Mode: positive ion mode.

{"title": "S1", "pepmass": 343.1537, "peaks": {"83.0820": 401, "105.0326": [2281, "C7H5O+"], "106.0359": 408, "114.0890": 428, "132.1004": 1090, "163.0743": [10000, "C10H11O2+"], "164.0770": 1873, "164.1123": 522, "167.1104": 435, "179.0070": 388, "180.0911": 455, "181.0783": 716, "183.0994": 3372, "184.1023": 903, "185.1028": 395, "206.0823": 448, "222.1827": 468, "229.1292": 395, "229.1543": 428, "231.1626": 428, "233.0801": [1230, "C13H13O4+"], "233.1050": 829}}
Result: Likely Di(propylene glycol) dibenzoate, CC(COCC(C)OC(=O)c1ccccc1)OC(=O)c1ccccc1 or a close isomer (C20H22O5, [M+H]+). Confidence 0.75. Retention 1.4 min.
Structure candidates for C20H22O5 [M+H]+, most likely first: Di(propylene glycol) dibenzoate, CC(COCC(C)OC(=O)c1ccccc1)OC(=O)c1ccccc1 (0.43); 2-(2-benzoyloxypropoxy)propyl benzoate, CC(COC(=O)c1ccccc1)OCC(C)OC(=O)c1ccccc1 (0.06); 3-(3-benzoyloxypropoxy)propyl benzoate, O=C(OCCCOCCCOC(=O)c1ccccc1)c1ccccc1 (0.05); not listed (0.46)

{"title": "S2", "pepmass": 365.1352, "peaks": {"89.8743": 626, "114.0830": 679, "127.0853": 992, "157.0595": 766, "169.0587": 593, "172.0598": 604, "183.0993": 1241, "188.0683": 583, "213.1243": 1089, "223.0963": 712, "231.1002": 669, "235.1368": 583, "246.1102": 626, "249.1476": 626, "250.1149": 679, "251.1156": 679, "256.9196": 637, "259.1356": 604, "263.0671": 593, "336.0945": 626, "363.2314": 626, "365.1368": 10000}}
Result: Best ion formula, uncertain: C20H22NaO5+. Another ion of the same compound would help confirm this. Retention 1.5 min.

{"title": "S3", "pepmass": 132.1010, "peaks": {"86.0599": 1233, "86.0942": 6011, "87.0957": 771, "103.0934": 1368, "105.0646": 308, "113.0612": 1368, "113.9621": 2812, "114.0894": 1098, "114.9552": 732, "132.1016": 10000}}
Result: Neutral losses: H2O to 114.0894, CH2O2 to 86.0942. Small ions: 86.0599 C4H8NO+. No formula scored well. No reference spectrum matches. Retention 1.4 min.

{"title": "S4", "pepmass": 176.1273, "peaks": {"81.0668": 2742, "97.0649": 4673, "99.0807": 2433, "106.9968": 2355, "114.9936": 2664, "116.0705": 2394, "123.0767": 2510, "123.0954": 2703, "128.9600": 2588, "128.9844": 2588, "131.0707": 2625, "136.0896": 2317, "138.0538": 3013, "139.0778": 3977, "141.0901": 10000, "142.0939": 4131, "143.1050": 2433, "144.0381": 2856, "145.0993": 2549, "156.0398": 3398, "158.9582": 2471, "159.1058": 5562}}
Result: Ion formula C8H18NO3+; adduct and structure open. This scan alone may not settle the call. Some main peaks are unassigned, so the spectrum may be mixed. Retention 1.7 min.

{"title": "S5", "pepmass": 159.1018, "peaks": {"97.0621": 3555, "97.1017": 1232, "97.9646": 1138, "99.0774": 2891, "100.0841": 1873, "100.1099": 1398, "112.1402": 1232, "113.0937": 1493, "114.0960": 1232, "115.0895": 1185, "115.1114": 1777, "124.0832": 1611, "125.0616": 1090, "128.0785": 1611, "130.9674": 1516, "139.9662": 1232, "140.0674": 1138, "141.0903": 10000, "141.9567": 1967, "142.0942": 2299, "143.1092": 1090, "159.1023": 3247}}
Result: Ion formula C8H15O3+; adduct and structure open. Some main peaks are unassigned, so the spectrum may be mixed. Retention 1.6 min.

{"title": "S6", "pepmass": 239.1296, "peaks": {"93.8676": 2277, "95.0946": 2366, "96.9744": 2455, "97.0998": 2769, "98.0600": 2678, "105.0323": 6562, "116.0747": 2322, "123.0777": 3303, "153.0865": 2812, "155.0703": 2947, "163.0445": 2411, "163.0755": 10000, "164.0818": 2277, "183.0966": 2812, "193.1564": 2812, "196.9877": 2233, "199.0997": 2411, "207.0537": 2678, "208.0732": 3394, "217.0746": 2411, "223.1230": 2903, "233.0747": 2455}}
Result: Best ion formula, uncertain: C13H19O4+. This scan alone may not settle the call. Some main peaks are unassigned, so the spectrum may be mixed. Retention 1.3 min.

{"title": "S7", "pepmass": 428.2068, "peaks": {"97.0292": 1129, "114.0906": [10000, "C6H12NO+"], "115.0917": 1801, "116.0918": 720, "132.0981": 867, "149.0599": [3960, "C9H9O2+"], "150.0616": 900, "159.1013": [949, "C8H15O3+"], "182.0115": 1047, "194.0719": 917, "199.1726": 753, "203.0515": 1047, "234.0771": 835, "283.0715": 737, "298.1053": [1113, "C17H16NO4+"], "315.1194": [851, "C18H19O5+"], "325.1288": 835, "349.0297": 802, "369.1959": 933, "378.1992": 884, "382.0515": 753, "393.1460": 737}}
Result: Best ion formula, uncertain: C24H30NO6+. Confidence 0.59. Retention 1.6 min.

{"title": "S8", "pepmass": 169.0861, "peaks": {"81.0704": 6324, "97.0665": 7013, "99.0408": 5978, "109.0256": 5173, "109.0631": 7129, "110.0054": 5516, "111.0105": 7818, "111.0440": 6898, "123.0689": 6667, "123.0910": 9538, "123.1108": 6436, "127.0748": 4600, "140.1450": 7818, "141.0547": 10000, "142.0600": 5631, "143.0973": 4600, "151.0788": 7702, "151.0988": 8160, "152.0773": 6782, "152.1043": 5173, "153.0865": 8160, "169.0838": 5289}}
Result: Ion C9H13O3+, likely [M+H]+ of C9H12O3; structure open. Some main peaks are unassigned, so the spectrum may be mixed. Retention 1.3 min.

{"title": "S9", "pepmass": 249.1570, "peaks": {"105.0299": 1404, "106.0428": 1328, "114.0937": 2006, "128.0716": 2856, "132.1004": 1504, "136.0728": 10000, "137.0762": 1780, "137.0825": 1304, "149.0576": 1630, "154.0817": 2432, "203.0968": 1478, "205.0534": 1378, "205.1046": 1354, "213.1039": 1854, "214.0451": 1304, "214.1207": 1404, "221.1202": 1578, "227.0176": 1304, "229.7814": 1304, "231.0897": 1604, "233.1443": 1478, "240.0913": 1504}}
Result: Best ion formula, uncertain: C12H22N2NaO2+. Another ion of the same compound would help confirm this. Some main peaks are unassigned, so the spectrum may be mixed. Retention 1.5 min.

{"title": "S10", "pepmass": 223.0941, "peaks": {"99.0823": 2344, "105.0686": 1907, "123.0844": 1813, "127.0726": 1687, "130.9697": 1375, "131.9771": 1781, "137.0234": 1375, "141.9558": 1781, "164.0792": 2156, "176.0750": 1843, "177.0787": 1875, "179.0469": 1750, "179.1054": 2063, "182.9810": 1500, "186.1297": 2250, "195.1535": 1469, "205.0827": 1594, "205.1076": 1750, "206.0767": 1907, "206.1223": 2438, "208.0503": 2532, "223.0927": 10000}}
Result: Best ion formula, uncertain: C10H16NaO4+. This scan alone may not settle the call. Retention 1.6 min.

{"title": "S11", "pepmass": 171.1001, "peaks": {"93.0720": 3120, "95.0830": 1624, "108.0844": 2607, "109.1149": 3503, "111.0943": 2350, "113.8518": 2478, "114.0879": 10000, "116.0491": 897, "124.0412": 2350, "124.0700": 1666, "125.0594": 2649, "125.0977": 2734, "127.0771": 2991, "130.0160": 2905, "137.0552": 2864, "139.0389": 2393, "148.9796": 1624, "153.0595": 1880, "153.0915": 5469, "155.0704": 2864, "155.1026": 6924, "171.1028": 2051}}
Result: Small ions: 155.0704 C8H11O3+, 125.0594 C7H9O2+. No formula scored well. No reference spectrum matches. Retention 1.4 min.

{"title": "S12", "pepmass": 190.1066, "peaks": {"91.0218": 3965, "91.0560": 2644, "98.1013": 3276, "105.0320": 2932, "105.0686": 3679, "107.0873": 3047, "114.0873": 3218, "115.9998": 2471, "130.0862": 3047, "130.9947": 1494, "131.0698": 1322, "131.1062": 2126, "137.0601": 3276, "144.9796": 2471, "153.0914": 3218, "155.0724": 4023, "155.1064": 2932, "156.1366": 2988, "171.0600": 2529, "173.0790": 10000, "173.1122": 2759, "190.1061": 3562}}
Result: Ion formula C8H16NO4+; adduct and structure open. This scan alone may not settle the call. Retention 1.7 min.

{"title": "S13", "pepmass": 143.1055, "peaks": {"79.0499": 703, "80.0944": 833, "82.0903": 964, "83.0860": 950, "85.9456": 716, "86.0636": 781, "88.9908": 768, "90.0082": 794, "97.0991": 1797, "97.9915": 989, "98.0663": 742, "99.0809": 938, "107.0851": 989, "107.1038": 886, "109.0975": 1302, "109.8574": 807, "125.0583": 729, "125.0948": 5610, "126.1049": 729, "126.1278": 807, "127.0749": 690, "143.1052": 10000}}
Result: Neutral losses: H2O to 125.0948, CH2O2 to 97.0991. Small ions: 99.0809 C6H11O+, 83.0860 C6H11+. No formula scored well. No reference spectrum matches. Retention 1.7 min.

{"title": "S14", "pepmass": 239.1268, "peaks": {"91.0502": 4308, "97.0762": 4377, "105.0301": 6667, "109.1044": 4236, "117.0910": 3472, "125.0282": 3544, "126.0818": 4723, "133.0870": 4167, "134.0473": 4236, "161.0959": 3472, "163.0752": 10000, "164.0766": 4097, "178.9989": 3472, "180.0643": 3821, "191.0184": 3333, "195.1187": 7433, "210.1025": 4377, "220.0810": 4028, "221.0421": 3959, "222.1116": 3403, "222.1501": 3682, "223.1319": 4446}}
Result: Small ions: 117.0910 C6H13O2+, 97.0762 C5H9N2+. No formula scored well. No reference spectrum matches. Retention 1.4 min.

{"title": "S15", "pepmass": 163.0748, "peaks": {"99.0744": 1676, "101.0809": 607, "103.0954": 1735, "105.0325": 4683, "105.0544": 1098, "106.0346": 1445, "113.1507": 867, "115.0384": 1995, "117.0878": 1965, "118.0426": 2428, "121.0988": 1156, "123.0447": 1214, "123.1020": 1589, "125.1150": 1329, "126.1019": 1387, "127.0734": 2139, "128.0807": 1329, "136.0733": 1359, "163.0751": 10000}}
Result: Ion formula C10H11O2+; adduct and structure open. This scan alone may not settle the call. Some main peaks are unassigned, so the spectrum may be mixed. Retention 1.5 min.

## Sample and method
Source: Homo sapiens
Mass spectrometer: maXis
Preparation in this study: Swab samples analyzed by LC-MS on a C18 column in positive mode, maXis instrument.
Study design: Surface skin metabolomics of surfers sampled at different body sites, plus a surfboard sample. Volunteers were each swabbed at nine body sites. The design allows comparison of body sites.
Method: C18 column, positive mode, maXis
Material: swab, mouth
Title: Surferbiome London
Tags: surferbiome, american gut
